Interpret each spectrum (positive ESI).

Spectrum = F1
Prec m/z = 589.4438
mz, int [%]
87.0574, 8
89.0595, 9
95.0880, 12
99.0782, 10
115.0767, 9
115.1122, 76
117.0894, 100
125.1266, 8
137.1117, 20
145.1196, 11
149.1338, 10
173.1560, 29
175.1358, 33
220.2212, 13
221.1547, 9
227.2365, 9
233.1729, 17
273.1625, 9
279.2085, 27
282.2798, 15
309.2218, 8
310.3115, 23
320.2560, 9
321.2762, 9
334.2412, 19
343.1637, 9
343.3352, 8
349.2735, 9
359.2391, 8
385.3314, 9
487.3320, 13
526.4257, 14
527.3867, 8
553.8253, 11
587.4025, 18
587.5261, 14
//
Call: Ion formula probably C36H61O6+. A better scan would help confirm this. tR 516 s.

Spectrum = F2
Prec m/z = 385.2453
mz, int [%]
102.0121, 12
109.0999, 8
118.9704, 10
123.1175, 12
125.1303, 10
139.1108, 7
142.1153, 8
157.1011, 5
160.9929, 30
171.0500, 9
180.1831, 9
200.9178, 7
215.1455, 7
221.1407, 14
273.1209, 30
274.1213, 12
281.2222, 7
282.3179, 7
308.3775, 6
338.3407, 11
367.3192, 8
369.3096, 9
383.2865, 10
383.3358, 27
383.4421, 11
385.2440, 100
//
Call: Ion formula probably C19H37N4S2+. tR 513 s.

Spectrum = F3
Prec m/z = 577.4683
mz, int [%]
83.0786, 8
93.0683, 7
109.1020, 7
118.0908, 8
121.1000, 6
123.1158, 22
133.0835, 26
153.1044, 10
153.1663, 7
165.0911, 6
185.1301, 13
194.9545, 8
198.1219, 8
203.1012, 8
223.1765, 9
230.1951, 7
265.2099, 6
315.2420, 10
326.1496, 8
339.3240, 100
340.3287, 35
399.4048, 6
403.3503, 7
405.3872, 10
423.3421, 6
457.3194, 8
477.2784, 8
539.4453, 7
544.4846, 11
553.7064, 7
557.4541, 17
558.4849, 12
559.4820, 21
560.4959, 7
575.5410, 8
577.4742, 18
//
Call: Ion formula probably C32H65O8+. A better scan would help confirm this. tR 519 s.
Assigned peaks: 93.0683 = C7H9+; 121.1000 = C9H13+; 123.1158 = C9H15+; 165.0911 = C10H13O2+; 185.1301 = C14H17+; 339.3240 = C22H43O2+
Possible structures for C32H64O8 [M+H]+ (probability): CCCCCCCCCCCCCCCCCC(=O)OCCCCOCCOCCOCCOCCOCCO 15%; CCCCCCCCC=CCCCCCCCCOCCOCCOCCOCCOCCOCCOCCO 3%; none of these 82%

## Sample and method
Sample origin: Homo sapiens
Acquired on: maXis impact HD
Material: stool (fecal swab)
Method: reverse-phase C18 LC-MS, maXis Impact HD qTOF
Extract: 90% ethanol-water
Dataset: American Gut Phase 1 - Metabolomics
MassIVE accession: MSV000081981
